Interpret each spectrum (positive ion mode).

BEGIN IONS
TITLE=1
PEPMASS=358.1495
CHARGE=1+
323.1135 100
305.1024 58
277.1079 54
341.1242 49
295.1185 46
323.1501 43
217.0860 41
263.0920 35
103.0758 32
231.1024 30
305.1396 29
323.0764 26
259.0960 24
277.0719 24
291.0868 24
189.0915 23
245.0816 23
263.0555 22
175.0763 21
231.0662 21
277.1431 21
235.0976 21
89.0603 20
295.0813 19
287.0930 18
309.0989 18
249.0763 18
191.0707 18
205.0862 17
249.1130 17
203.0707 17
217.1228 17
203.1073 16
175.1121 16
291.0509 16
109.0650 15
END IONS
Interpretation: Likely metal adduct ion. (p = 0.61). Observed at 3.1 min.

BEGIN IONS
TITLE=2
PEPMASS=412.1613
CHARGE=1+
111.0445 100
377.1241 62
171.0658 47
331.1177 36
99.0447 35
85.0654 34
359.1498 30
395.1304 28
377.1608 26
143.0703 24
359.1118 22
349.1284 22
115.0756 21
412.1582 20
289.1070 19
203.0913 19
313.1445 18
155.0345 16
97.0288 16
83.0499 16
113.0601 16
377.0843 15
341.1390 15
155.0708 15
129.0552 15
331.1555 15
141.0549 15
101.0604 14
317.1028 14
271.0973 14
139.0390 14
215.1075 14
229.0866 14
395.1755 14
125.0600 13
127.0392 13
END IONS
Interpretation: Mass differences fit H2O + NH3 to 377.1241. Tentative composition C19H26NO9+. (p = 0.61). Observed at 3.2 min.

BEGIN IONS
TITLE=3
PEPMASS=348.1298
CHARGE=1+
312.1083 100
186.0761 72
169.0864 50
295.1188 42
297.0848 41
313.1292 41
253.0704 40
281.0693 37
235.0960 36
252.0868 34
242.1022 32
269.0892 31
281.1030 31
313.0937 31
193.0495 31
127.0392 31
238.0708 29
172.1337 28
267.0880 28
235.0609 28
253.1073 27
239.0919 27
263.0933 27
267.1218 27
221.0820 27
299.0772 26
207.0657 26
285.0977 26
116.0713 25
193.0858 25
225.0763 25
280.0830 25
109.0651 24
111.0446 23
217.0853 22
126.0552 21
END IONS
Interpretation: Mass differences fit H2O + NH3 to 313.0937, 2 H2O to 312.1083, C6H10O5 to 186.0761. Small ions: 116.0713 C5H10NO2+, 111.0446 C6H7O2+. Formula candidates: C14H22NO9+ (score 0.62, explains 80%). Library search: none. Observed at 3.2 min.

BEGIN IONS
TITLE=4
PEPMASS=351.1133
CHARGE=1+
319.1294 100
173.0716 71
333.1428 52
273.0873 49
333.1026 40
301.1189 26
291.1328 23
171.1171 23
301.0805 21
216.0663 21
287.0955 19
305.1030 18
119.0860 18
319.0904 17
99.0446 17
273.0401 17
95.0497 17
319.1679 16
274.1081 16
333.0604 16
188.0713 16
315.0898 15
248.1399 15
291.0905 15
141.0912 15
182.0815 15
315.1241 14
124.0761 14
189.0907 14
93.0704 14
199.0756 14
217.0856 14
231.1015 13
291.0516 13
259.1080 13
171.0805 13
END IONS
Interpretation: Mass differences fit H2O to 333.1026. Small ions: 171.1171 C13H15+, 119.0860 C9H11+, 99.0446 C5H7O2+, 95.0497 C6H7O+, 93.0704 C7H9+. No confident formula. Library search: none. Observed at 3.0 min.

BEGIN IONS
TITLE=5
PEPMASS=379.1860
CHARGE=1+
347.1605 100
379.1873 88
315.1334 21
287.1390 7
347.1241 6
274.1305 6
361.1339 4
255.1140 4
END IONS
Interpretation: Mass differences fit CH4O to 347.1605. Fragment formulas: 347.1605 C18H23N2O5+, 315.1334 C17H19N2O4+, 287.1390 C16H19N2O3+. Ion C19H27N2O6+, likely [M+H]+ of C19H26N2O6; structure open. (p = 0.85). Observed at 3.1 min.

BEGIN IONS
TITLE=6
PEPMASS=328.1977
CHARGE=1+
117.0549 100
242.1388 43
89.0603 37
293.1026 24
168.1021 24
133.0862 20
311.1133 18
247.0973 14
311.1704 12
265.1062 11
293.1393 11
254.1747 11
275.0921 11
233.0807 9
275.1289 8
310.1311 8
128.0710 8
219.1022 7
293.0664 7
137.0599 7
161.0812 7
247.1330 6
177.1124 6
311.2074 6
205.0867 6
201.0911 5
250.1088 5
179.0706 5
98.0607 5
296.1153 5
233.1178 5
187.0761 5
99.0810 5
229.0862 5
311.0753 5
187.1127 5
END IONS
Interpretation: Tentative composition C13H30NO8+. A better scan would help confirm this. (p = 0.90). Observed at 3.0 min.

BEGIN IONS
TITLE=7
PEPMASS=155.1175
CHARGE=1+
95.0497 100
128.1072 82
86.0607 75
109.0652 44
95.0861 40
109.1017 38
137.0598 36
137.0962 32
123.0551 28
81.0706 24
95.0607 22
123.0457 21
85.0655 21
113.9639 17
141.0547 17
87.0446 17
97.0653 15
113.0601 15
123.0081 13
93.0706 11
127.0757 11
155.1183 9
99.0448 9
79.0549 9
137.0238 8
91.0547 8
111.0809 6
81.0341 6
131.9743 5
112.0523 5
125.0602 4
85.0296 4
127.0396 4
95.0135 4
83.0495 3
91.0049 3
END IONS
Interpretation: Mass differences fit HCN to 128.1072. Peaks explained: 128.1072 C7H14NO+, 109.0652 C7H9O+, 95.0861 C7H11+, 95.0497 C6H7O+, 86.0607 C4H8NO+, 81.0706 C6H9+. Tentative composition C8H15N2O+. (p = 0.84). Observed at 3.1 min.

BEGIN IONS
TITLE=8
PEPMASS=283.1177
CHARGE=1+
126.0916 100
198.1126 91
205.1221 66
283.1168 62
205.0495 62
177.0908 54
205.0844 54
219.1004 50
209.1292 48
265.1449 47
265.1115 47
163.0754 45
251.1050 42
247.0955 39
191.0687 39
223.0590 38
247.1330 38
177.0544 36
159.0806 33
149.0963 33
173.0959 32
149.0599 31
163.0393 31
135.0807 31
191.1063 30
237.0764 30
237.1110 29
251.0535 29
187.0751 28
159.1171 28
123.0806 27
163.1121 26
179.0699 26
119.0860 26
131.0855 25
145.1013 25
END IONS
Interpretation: Mass differences fit C2H6O to 237.0764. Tentative composition C14H19O6+. A better scan would help confirm this. (p = 0.89). Observed at 3.1 min.
Candidates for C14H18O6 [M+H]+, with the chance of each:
- CC1CCC2C(=O)C(=O)OC3OC4(C)CCC1C32OO4, p=34%
- CC1C(=O)OC2OC3(C)CCC4CC(=O)CC1C42OO3, p=8%
- something else, p=58%

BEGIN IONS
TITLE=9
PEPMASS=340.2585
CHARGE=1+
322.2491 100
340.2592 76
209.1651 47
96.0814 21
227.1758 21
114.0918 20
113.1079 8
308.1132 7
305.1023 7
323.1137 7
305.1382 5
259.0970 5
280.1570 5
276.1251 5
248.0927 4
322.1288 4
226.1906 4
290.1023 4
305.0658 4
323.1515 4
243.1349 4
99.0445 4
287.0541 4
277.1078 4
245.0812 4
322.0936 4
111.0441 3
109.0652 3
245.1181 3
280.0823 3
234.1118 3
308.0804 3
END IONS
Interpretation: Mass differences fit H2O to 322.2491. Fragments: 322.2491 C18H32N3O2+, 227.1758 C12H23N2O2+, 209.1651 C12H21N2O+, 114.0918 C6H12NO+, 113.1079 C6H13N2+, 96.0814 C6H10N+. Tentatively O=C1CCCCCNC(=O)CCCCCNC(=O)CCCCCN1 (C18H33N3O3, [M+H]+). (p = 0.66). Observed at 3.1 min.
Candidates, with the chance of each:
- O=C1CCCCCNC(=O)CCCCCNC(=O)CCCCCN1 as [M+H]+, p=66%
- 6-[6-(6-aminohexanoylamino)hexanoylamino]hexanoic acid, NCCCCCC(=O)NCCCCCC(=O)NCCCCCC(=O)O as [M+H-H2O]+, p=3%
- something else, p=31%

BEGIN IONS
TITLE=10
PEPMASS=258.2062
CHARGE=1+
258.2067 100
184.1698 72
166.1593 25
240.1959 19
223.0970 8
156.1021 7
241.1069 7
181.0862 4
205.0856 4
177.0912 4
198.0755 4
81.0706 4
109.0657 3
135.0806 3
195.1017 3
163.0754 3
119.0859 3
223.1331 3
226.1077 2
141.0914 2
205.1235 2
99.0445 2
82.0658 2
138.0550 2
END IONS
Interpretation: Mass differences fit H2O to 240.1959. Fragments: 240.1959 C14H26NO2+, 184.1698 C11H22NO+, 166.1593 C11H20N+, 156.1021 C8H14NO2+. Ion C14H28NO3+, likely [M+H]+ of C14H27NO3; structure open. (p = 0.84). Observed at 3.2 min.

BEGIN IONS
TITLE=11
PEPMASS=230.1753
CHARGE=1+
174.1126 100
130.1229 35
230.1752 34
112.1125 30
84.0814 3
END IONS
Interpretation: Mass differences fit C4H8 to 174.1126. [M+H]+ of C12H23NO3, probably Icaridin, CCC(C)OC(=O)N1CCCCC1CCO. Likely class: Piperidines. (p = 0.81). Observed at 3.1 min.
Candidates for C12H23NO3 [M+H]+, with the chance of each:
- Icaridin, CCC(C)OC(=O)N1CCCCC1CCO, p=81%
- something else, p=19%

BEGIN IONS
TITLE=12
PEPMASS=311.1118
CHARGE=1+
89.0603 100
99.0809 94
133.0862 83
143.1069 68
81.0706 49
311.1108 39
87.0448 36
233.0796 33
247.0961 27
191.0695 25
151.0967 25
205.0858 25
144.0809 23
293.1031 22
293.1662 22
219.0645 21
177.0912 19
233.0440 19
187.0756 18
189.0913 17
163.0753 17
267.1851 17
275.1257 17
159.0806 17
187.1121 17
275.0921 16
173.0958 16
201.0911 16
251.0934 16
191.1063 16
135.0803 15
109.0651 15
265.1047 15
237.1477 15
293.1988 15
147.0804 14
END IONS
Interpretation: Mass differences fit H2O to 293.1031, 2 H2O to 275.0921, CH2O2 + H2O to 247.0961, C6H8O6 to 135.0803. Ion C15H19O7+, likely [M+H]+ of C15H18O7; structure open. (p = 0.90). Observed at 3.2 min.

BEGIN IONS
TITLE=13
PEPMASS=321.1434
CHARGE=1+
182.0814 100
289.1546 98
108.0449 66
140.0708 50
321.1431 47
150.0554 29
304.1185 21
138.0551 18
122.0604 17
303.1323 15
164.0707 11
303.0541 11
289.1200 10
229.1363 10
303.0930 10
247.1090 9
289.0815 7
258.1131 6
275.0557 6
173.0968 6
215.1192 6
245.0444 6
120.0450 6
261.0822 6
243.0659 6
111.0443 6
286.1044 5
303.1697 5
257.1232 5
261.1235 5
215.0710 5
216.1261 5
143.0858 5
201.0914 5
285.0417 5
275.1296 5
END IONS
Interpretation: Mass differences fit NH3 to 304.1185. Ion formula C16H21N2O5+; adduct and structure open. A better scan would help confirm this. (p = 0.93). Observed at 3.1 min.

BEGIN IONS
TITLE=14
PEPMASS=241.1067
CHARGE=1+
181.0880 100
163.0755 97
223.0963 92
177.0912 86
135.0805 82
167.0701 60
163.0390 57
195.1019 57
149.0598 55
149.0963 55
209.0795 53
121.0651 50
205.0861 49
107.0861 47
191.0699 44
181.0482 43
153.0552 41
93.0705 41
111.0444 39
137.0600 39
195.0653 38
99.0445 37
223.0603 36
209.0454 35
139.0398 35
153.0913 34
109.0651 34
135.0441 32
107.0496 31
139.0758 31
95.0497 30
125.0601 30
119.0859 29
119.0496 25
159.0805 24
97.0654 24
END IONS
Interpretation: Mass differences fit H2O to 223.0963, 2 H2O to 205.0861, CH2O2 to 195.1019, CH2O2 + H2O to 177.0912. Ion C12H17O5+, likely [M+H]+ of C12H16O5; structure open. A better scan would help confirm this. (p = 0.89). Observed at 3.1 min.
Candidates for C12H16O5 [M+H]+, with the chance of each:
- CMPF, CCCc1oc(CCC(=O)O)c(C(=O)O)c1C, p=14%
- 2-carboxyethyl-5-furanpentanoic acid, O=C(O)CCCCc1ccc(CCC(=O)O)o1, p=5%
- 3,4-dimethyl-5-carboxyethyl-2-furanpropanoic acid, Cc1c(CCC(=O)O)oc(CCC(=O)O)c1C, p=5%
- 3-methyl-5-carboxypropyl-2-furanpropanoic acid, Cc1cc(CCCC(=O)O)oc1CCC(=O)O, p=5%
- something else, p=71%

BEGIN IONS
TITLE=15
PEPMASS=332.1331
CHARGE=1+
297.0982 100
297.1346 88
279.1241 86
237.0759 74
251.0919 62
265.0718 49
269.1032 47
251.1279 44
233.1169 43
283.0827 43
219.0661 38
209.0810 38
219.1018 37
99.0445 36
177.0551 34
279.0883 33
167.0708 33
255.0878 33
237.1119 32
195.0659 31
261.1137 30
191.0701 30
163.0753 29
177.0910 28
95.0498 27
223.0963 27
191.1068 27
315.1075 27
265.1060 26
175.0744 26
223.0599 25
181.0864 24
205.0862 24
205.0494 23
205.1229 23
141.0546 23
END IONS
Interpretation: Mass differences fit NH3 to 315.1075, H2O + NH3 to 297.0982. Ion C14H22NO8+, likely [M+NH4]+ of C14H18O8; structure open. (p = 0.90). Observed at 3.2 min.

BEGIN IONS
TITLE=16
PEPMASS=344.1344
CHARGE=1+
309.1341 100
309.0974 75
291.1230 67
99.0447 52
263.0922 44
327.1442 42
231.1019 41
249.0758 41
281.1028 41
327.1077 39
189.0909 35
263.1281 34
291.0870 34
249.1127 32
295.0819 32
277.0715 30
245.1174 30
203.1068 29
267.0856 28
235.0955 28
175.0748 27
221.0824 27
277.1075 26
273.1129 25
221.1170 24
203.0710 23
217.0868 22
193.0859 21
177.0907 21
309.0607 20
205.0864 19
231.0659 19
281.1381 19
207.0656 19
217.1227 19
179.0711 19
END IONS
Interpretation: Likely metal adduct ion. (p = 0.56). Observed at 3.3 min.

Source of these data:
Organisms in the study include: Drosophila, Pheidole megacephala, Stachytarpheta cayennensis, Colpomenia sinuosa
MS platform: Q Exactive
Extract: methanol (100%)
Material: seawater dissolved organic matter
Latitude and longitude as deposited: 21.64 N, 158.06 W
Method: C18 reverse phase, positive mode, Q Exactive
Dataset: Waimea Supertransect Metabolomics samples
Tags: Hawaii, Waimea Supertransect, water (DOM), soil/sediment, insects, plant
